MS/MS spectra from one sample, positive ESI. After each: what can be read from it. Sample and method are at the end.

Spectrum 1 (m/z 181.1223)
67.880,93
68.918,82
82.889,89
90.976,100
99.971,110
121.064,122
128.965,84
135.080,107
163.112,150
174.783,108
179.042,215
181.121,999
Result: Ion formula probably C11H17O2+. This scan alone may not settle the call. Retention 0.6 min.

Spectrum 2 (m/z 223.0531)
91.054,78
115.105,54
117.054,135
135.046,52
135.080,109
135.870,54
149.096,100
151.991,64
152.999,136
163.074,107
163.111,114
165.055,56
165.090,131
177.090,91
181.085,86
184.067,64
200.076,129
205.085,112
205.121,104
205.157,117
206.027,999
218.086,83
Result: C10H11N2O2S+; most likely C10H10N2O2S as [M+H]+. No structure assigned. (p = 0.79). Retention 2.4 min.
Assigned peaks: 91.054: C7H7+; 135.080: C9H11O+ (CN2OS lost); 152.999: C7H5O2S+ (C3H6N2 lost); 163.074: C10H11O2+ (N2S lost); 206.027: C10H8NO2S+ (NH3 lost)

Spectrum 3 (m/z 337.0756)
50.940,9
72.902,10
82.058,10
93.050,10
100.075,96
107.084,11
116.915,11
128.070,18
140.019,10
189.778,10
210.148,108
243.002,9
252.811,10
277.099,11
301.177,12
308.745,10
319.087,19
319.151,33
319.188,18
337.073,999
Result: Low-mass fragments fit 128.070 C6H10NO2+, 100.075 C5H10NO+. No confident formula. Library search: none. Retention 6.2 min.

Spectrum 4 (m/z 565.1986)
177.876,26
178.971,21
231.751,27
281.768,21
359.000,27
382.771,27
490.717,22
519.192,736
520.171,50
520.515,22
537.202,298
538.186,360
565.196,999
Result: Losses from the precursor: HCN to 538.186, CH2O2 to 519.192. No confident formula. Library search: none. Retention 6.3 min.

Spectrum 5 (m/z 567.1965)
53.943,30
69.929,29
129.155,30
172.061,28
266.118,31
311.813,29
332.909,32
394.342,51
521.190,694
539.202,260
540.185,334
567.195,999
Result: Losses from the precursor: HCN to 540.185, CO to 539.202, CH2O2 to 521.190. No confident formula. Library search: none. Retention 6.3 min.

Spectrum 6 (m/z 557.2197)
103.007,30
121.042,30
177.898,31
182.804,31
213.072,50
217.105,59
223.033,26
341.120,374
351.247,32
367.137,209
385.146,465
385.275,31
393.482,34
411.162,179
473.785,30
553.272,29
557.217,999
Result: Ion formula probably C24H38NaO13+. (p = 0.53). Retention 6.3 min.
Assigned peaks: 213.072: C8H14NaO5+; 217.105: C8H18NaO5+; 341.120: C14H22NaO8+; 367.137: C18H23O8+; 385.146: C16H26NaO9+; 411.162: C18H28NaO9+; 557.217: precursor

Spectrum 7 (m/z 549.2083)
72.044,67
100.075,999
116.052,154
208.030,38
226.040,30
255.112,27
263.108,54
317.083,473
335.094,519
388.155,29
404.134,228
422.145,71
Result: Low-mass fragments fit 100.075 C5H10NO+, 72.044 C3H6NO+. No confident formula. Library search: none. Retention 6.5 min.

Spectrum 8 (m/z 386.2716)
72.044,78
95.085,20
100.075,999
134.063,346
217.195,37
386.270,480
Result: Tentative formulas, best first: C21H40NO3S+ 0.84. If right, neutral C21H39NO3S, [M+H]+. If C21H40NO3S+: peaks explained: 134.063 C5H12NOS+, 100.075 C5H10NO+, 72.044 C3H6NO+. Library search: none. Retention 8.3 min.

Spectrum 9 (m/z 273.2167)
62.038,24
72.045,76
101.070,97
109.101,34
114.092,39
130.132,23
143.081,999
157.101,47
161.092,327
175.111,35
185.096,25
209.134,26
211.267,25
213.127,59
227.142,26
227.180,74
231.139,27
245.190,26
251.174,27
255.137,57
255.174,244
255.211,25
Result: C14H29N2O3+; most likely C14H28N2O3 as [M+H]+. No structure assigned. (p = 0.82). Retention 8.5 min.
Assigned peaks: 72.045: C3H6NO+; 101.070: C4H9N2O+; 143.081: C6H11N2O2+; 161.092: C6H13N2O3+

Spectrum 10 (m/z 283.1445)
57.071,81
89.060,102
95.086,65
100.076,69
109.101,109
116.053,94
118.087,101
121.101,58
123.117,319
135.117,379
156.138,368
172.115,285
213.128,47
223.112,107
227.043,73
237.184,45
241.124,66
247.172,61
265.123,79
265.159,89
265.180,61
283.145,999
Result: Low-mass fragments fit 135.117 C10H15+, 123.117 C9H15+, 121.101 C9H13+, 109.101 C8H13+. No confident formula. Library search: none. Retention 8.5 min.

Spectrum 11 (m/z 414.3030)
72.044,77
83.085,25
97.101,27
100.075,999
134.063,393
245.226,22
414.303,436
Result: Tentative formulas, best first: C23H44NO3S+ 0.79. If right, neutral C23H43NO3S, [M+H]+. If C23H44NO3S+: main product ions: 134.063 C5H12NOS+, 100.075 C5H10NO+, 72.044 C3H6NO+. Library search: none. Retention 8.6 min.

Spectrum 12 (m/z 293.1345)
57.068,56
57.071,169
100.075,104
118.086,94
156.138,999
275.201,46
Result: Low-mass fragments fit 118.086 C5H12NO2+, 100.075 C5H10NO+. Tentative formulas, best first: C12H25N2O2S2+ 0.13. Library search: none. Retention 9.1 min.

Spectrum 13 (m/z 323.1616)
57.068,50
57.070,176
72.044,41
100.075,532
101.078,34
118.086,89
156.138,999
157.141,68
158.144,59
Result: Low-mass fragments fit 156.138 C9H18NO+, 118.086 C5H12NO2+, 100.075 C5H10NO+. No confident formula. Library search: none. Retention 9.8 min.

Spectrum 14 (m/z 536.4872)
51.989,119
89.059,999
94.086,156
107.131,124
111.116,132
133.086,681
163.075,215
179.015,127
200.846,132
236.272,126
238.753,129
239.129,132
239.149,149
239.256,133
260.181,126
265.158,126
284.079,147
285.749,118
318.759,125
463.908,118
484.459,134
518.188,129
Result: Low-mass fragments fit 111.116 C8H15+, 89.059 C4H9O2+. Often a marker: 89.059 (polyethylene glycol unit); isomers are possible. No confident formula. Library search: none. Retention 11.7 min.

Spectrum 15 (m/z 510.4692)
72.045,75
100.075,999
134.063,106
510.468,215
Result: Low-mass fragments fit 100.075 C5H10NO+. Tentative formulas, best first: C32H64NOS+ 0.39. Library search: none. Retention 11.8 min.

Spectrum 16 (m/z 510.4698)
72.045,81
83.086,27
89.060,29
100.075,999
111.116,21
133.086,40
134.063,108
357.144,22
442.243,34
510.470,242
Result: Low-mass fragments fit 100.075 C5H10NO+. Tentative formulas, best first: C32H64NOS+ 0.09. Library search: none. Retention 12.5 min.

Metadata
Source given for the study: environmental samples
Acquired on: LTQ Orbitrap Elite
This injection: material: sea spray aerosol on filter
Study: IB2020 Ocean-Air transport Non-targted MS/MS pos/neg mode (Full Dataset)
